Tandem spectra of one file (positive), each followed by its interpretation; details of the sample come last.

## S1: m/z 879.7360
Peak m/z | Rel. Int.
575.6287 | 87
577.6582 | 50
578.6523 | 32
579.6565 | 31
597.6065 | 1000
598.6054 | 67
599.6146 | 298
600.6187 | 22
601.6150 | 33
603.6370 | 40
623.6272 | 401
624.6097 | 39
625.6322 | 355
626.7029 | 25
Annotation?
Composition C55H100NaO6+; not identified further. This scan alone may not settle the call. Observed at 70.7 min.

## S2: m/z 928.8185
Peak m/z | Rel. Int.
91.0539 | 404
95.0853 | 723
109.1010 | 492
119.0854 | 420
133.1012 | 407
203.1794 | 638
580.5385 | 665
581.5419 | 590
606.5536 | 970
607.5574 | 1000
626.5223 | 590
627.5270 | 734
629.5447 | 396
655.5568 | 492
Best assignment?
Composition C59H108NO6+; not identified further. Likely class: Glycerolipids. The selected precursor is its M+2 isotope peak. Observed at 71.2 min.

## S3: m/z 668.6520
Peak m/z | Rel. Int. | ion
201.1842 | 203 | C12H25O2+
227.2004 | 199 | C14H27O2+
241.2159 | 221 | C15H29O2+
244.1691 | 340 | 
255.2315 | 1000 | C16H31O2+
269.2480 | 98 | C17H33O2+
283.2624 | 392 | C18H35O2+
311.2946 | 245 | C20H39O2+
397.4062 | 225 | 
423.4187 | 177 | C28H55O2+
437.4372 | 99 | 
451.4510 | 535 | C30H59O2+
479.4784 | 153 | 
552.8618 | 657 | 
Annotation?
Tentatively 1-O-pentadecan-7-yl 12-O-pentadecan-8-yl dodecanedioate, CCCCCCCCC(CCCCCC)OC(=O)CCCCCCCCCCC(=O)OC(CCCCCCC)CCCCCCC or a related isomer (C42H82O4, [M+NH4]+). Likely class: Fatty Acyls. Observed at 70.2 min.

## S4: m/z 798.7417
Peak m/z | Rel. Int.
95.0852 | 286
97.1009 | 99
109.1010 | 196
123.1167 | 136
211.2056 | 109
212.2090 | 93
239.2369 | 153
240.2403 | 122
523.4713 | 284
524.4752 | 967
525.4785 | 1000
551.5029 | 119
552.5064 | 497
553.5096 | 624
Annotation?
Best ion formula, uncertain: C49H98NO6+. The selected precursor is its M+2 isotope peak. Observed at 70.4 min.

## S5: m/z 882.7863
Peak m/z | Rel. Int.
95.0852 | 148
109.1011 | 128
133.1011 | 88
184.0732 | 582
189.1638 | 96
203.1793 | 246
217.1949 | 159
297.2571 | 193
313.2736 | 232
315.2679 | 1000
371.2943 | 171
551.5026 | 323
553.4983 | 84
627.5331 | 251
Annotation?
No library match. No formula scored well. Fragments with one fitting formula: 133.1011 C10H13+, 109.1011 C8H13+, 95.0852 C7H11+. Observed at 71.0 min.

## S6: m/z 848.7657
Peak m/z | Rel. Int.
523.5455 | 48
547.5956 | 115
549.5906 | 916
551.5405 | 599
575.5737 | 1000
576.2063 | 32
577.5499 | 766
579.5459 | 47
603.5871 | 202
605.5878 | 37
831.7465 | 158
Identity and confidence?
Best ion formula, uncertain: C53H102NO6+. Observed at 70.8 min.

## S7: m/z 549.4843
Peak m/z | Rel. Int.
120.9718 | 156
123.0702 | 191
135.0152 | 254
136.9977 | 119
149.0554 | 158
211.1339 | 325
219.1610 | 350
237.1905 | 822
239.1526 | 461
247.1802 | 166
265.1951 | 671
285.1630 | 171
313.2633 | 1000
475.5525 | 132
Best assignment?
Composition C35H65O4+; not identified further. This scan alone may not settle the call. Observed at 70.6 min.

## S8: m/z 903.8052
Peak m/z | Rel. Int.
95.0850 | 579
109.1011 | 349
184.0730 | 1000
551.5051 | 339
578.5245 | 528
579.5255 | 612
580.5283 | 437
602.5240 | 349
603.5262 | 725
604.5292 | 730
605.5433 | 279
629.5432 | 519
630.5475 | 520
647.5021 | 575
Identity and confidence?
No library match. No formula scored well. Fragments with one fitting formula: 109.1011 C8H13+, 95.0850 C7H11+. Observed at 70.9 min.

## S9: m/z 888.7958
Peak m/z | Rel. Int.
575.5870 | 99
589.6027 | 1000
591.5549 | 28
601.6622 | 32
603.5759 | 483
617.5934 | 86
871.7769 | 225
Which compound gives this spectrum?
Best ion formula, uncertain: C56H106NO6+. This scan alone may not settle the call. Observed at 70.9 min.

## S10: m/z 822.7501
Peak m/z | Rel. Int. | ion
521.6076 | 75 | 
523.6037 | 454 | 
549.6307 | 1000 | C39H81+
551.5995 | 546 | 
577.6184 | 413 | 
805.8286 | 76 | 
Which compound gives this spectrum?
Best ion formula, uncertain: C51H100NO6+. This scan alone may not settle the call. Observed at 70.6 min.

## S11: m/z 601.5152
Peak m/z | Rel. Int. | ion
93.0696 | 165 | C7H9+
95.0853 | 682 | C7H11+
97.1009 | 230 | C7H13+
107.0853 | 172 | C8H11+
109.1010 | 498 | C8H13+
121.1011 | 372 | C9H13+
123.1167 | 283 | C9H15+
135.1168 | 325 | C10H15+
137.1325 | 138 | C10H17+
149.1325 | 199 | C11H17+
163.1481 | 134 | C12H19+
263.2368 | 242 | C18H31O+
265.2526 | 181 | C18H33O+
601.5190 | 1000 | C39H69O4+ precursor
What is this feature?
C39H69O4+; most likely C39H70O5 as [M+H-H2O]+. No structure assigned. Observed at 70.7 min.

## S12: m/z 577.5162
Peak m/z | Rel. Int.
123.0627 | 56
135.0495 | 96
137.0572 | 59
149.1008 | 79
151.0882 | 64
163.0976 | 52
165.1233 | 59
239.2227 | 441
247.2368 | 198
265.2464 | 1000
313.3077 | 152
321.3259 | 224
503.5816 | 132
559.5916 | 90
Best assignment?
Best ion formula, uncertain: C37H69O4+. This scan alone may not settle the call. Observed at 70.4 min.

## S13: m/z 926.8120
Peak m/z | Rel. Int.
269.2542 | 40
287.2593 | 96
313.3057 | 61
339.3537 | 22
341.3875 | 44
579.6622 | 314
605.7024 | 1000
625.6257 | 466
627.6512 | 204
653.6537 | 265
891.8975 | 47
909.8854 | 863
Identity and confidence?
Best ion formula, uncertain: C59H108NO6+. Observed at 71.2 min.

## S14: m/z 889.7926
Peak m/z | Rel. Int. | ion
95.0854 | 654 | C7H11+
97.1013 | 193 | C7H13+
109.1009 | 430 | C8H13+
121.1009 | 229 | C9H13+
123.1174 | 226 | C9H15+
140.8831 | 178 | 
184.0732 | 297 | C9H12O4+•
313.2517 | 1000 | C22H33O+
339.2879 | 254 | C21H39O3+
551.4847 | 504 | 
577.4989 | 406 | 
589.5099 | 197 | 
590.5084 | 226 | 
647.4943 | 167 | 
What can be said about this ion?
Best ion formula, uncertain: C55H105N2O6+. Another ion of the same compound would help confirm this. Observed at 70.5 min.

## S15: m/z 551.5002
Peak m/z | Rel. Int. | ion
95.0852 | 697 | C7H11+
96.0885 | 86 | 
97.1008 | 252 | C7H13+
109.1010 | 487 | C8H13+
110.1043 | 63 | 
111.1166 | 126 | C8H15+
121.1011 | 91 | C9H13+
123.1166 | 279 | C9H15+
135.1167 | 96 | C10H15+
137.1324 | 137 | C10H17+
151.1479 | 60 | C11H19+
211.2056 | 68 | C14H27O+
239.2369 | 227 | C16H31O+
551.5009 | 1000 | C35H67O4+ precursor
Identity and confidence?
Best ion formula, uncertain: C35H67O4+. This scan alone may not settle the call. Observed at 70.4 min.

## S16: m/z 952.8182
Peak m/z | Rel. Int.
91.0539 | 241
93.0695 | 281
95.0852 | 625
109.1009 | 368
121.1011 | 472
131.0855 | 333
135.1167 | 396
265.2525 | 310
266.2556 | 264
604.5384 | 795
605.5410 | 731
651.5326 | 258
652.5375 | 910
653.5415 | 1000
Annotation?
Composition C61H108NO6+; not identified further. Likely class: Glycerolipids. The selected precursor is its M+2 isotope peak. Observed at 70.6 min.

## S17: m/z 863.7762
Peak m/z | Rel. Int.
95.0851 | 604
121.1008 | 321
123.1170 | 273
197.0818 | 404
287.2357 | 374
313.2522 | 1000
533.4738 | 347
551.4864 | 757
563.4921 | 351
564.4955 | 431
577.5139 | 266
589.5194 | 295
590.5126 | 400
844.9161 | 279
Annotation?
Best ion formula, uncertain: C53H103N2O6+. Another ion of the same compound would help confirm this. Observed at 70.4 min.

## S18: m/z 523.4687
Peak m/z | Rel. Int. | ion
95.0851 | 597 | C7H11+
97.1008 | 158 | C7H13+
109.1009 | 415 | C8H13+
111.1165 | 118 | C8H15+
123.1166 | 263 | C9H15+
125.1321 | 21 | 
137.1324 | 123 | C10H17+
151.1481 | 40 | C11H19+
165.1636 | 20 | 
193.1948 | 30 | C14H25+
211.2054 | 206 | C14H27O+
221.2267 | 25 | C16H29+
239.2367 | 141 | C16H31O+
523.4708 | 1000 | C33H63O4+ precursor
What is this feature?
Best ion formula, uncertain: C33H63O4+. Observed at 70.6 min.

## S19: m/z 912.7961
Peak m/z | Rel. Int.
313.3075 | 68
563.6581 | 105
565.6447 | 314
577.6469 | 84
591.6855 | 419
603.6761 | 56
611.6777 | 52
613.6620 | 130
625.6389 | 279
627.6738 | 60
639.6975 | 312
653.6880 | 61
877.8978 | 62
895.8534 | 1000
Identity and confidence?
Best ion formula, uncertain: C58H106NO6+. Observed at 70.8 min.

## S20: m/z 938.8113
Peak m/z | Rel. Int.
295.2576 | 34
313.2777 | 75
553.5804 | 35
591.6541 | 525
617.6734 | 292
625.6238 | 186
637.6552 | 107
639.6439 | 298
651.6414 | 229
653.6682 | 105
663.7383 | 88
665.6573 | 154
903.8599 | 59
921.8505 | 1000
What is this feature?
Best ion formula, uncertain: C60H108NO6+. Observed at 70.9 min.

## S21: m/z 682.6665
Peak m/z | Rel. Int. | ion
95.0850 | 118 | C7H11+
109.1012 | 109 | C8H13+
187.1687 | 219 | C11H23O2+
215.2008 | 208 | C13H27O2+
241.2162 | 1000 | C15H29O2+
255.2317 | 305 | C16H31O2+
269.2473 | 755 | C17H33O2+
283.2623 | 133 | C18H35O2+
297.2777 | 151 | C19H37O2+
423.4171 | 137 | 
425.4344 | 128 | C28H57O2+
451.4510 | 562 | C30H59O2+
465.4664 | 187 | C31H61O2+
479.4810 | 750 | C32H63O2+
Annotation?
Tentatively 9-hexadecanoyloxyheptacosanoic acid, CCCCCCCCCCCCCCCCCCC(CCCCCCCC(=O)O)OC(=O)CCCCCCCCCCCCCCC or a related isomer (C43H84O4, [M+NH4]+). Observed at 70.7 min.

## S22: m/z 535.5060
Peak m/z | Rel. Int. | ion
93.0695 | 130 | C7H9+
95.0852 | 593 | C7H11+
97.1008 | 1000 | C7H13+
107.0854 | 138 | C8H11+
109.1010 | 414 | C8H13+
111.1164 | 361 | C8H15+
121.1010 | 336 | C9H13+
123.1166 | 220 | C9H15+
135.1166 | 254 | C10H15+
137.1321 | 104 | C10H17+
139.1114 | 81 | C9H15O+
149.1323 | 142 | C11H17+
163.1475 | 88 | C12H19+
535.5035 | 74 | C35H67O3+ precursor
Annotation?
Best ion formula, uncertain: C35H67O3+. Observed at 71.1 min.

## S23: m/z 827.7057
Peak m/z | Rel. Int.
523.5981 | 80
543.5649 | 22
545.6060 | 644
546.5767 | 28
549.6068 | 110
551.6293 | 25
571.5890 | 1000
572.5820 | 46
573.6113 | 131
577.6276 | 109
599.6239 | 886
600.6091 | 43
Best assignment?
Composition C51H96NaO6+; not identified further. This scan alone may not settle the call. Observed at 70.4 min.

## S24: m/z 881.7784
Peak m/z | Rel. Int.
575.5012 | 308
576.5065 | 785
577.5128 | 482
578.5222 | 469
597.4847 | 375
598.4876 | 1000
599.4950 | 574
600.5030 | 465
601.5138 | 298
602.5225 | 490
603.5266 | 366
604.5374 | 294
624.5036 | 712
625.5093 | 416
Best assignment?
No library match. No formula scored well. Observed at 70.7 min.

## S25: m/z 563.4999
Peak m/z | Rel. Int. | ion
95.0852 | 598 | C7H11+
97.1009 | 258 | C7H13+
107.0853 | 72 | C8H11+
109.1010 | 395 | C8H13+
111.1166 | 137 | C8H15+
121.1011 | 260 | C9H13+
123.1167 | 207 | C9H15+
135.1168 | 255 | C10H15+
137.1324 | 123 | C10H17+
149.1325 | 137 | C11H17+
151.1481 | 81 | C11H19+
239.2368 | 78 | C16H31O+
251.2368 | 135 | C17H31O+
563.5030 | 1000 | C36H67O4+ precursor
What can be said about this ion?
Best ion formula, uncertain: C36H67O4+. Observed at 70.9 min.

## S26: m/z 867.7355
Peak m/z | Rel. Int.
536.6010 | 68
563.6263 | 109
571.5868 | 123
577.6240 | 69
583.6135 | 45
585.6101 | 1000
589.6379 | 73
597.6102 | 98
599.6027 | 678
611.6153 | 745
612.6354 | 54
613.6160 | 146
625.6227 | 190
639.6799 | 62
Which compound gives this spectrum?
Composition C54H100NaO6+; not identified further. This scan alone may not settle the call. Observed at 70.9 min.

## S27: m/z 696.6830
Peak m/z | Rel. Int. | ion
229.2162 | 204 | C14H29O2+
244.1690 | 170 | 
255.2311 | 220 | C16H31O2+
257.2475 | 147 | C16H33O2+
269.2473 | 149 | C17H33O2+
283.2629 | 1000 | C18H35O2+
297.2783 | 233 | C19H37O2+
311.2944 | 695 | C20H39O2+
397.4039 | 130 | C26H53O2+
423.4190 | 562 | C28H55O2+
437.4357 | 213 | C29H57O2+
451.4506 | 788 | C30H59O2+
465.4657 | 118 | C31H61O2+
479.4820 | 218 | C32H63O2+
What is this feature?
Tentatively dinonadecan-9-yl hexanedioate, CCCCCCCCCCC(CCCCCCCC)OC(=O)CCCCC(=O)OC(CCCCCCCC)CCCCCCCCCC or a related isomer (C44H86O4, [M+NH4]+). Likely class: Fatty Acyls. Observed at 71.1 min.

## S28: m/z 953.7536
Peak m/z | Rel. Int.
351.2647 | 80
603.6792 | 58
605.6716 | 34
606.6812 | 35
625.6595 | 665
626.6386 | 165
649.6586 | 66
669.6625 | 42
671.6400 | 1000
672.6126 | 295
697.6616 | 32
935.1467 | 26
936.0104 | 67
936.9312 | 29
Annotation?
Composition C61H102NaO6+; not identified further. This scan alone may not settle the call. Observed at 70.3 min.

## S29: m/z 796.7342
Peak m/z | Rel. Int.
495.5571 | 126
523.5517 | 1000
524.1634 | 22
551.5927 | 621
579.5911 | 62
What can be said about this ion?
Best ion formula, uncertain: C49H98NO6+. This scan alone may not settle the call. Observed at 70.6 min.

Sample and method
Sample origin: Homo sapiens
Instrument: LTQ Orbitrap Velos
Sample: material: Calu-3 2B4 cells; time: 12 hours; treatment: MERS-CoV delta16 mutant infection; method: lipidomics, positive mode
Study: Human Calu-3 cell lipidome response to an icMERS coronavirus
